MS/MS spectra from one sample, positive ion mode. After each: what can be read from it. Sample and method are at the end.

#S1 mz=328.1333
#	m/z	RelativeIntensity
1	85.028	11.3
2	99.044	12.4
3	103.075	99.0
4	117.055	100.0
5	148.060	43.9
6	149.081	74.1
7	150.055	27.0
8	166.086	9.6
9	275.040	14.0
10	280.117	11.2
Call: By mass alone: 117.055 C5H9O3+, 103.075 C5H11O2+, 99.044 C5H7O2+, 85.028 C4H5O2+. Candidate ion formulas, none certain: C14H22N3O4S+ (88% of fragment height). Retention 35 s.

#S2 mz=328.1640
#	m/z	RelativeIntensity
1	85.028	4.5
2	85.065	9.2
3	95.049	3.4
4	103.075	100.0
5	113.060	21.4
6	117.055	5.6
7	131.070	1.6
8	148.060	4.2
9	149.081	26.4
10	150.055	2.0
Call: By mass alone: 117.055 C5H9O3+, 113.060 C6H9O2+, 103.075 C5H11O2+, 85.065 C5H9O+. Retention 41 s.

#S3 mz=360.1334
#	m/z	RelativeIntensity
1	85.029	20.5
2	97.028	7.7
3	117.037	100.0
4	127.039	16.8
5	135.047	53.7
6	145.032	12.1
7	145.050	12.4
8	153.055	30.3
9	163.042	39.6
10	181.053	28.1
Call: Candidate ion formulas, none certain: C12H26NO9S+ (100% of fragment height). Assuming C12H26NO9S+: peaks explained: 181.053 C6H13O4S+, 163.042 C6H11O3S+, 153.055 C8H9O3+, 145.050 C6H9O4+, 145.032 C6H9O2S+, 135.047 C5H11O2S+, 127.039 C6H7O3+, 117.037 C5H9OS+, 97.028 C5H5O2+, 85.029 C4H5O2+. Retention 45 s.

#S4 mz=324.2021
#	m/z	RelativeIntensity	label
1	81.070	19.2	C6H9+
2	85.991	4.8
3	99.081	10.8	C6H11O+
4	117.091	100.0	C6H13O2+
5	127.075	6.0	C7H11O2+
6	128.831	4.4
7	145.086	7.0	C7H13O3+
8	179.973	4.6
9	262.787	5.1
Call: Likely formula C14H26O7 ([M+NH4]+, ion C14H30NO7+). Retention 46 s.

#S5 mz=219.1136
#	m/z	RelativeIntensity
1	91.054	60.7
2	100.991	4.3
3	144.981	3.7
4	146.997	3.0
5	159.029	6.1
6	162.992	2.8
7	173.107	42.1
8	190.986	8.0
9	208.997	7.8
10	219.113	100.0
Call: Precursor loses CH2O2 to 173.107. Candidate ion formulas, none certain: C12H15N2O2+ (38% of fragment height). Top candidate: [M+H]+ of C12H14N2O2. Assuming C12H15N2O2+: assigned ions: 173.107 C11H13N2+, 91.054 C7H7+. Retention 47 s.

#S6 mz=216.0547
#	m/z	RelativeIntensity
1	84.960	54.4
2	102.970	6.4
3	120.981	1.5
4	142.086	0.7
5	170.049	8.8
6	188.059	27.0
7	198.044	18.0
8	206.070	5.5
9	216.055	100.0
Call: Probably not a sample metabolite as such: calcium adduct ion, CaC7H14NO4+. Retention 63 s.

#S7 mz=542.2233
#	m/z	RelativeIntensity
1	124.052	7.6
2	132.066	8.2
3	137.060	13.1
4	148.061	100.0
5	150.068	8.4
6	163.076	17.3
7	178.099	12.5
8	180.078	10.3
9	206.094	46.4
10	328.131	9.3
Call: Candidate ion formulas, none certain: C25H36NO12+ (100% of fragment height). Top candidate: [M+NH4]+ of C25H32O12. Assuming C25H36NO12+: fragment formulas: 163.076 C10H11O2+, 137.060 C8H9O2+. Retention 70 s.

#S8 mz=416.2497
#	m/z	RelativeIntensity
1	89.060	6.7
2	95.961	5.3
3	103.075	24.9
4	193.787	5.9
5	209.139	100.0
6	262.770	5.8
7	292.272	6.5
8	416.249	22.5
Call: By mass alone: 103.075 C5H11O2+, 89.060 C4H9O2+. Candidate ion formulas, none certain: C17H38NO10+ (64% of fragment height). Retention 74 s.

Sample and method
Source: Cucumis melo
Mass spectrometer: Q Exactive
Study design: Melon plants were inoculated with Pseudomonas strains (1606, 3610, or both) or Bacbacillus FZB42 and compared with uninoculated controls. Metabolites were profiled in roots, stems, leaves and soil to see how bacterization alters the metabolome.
Treatment: uninoculated control
Material: leaf 1
Project: bacterized plants
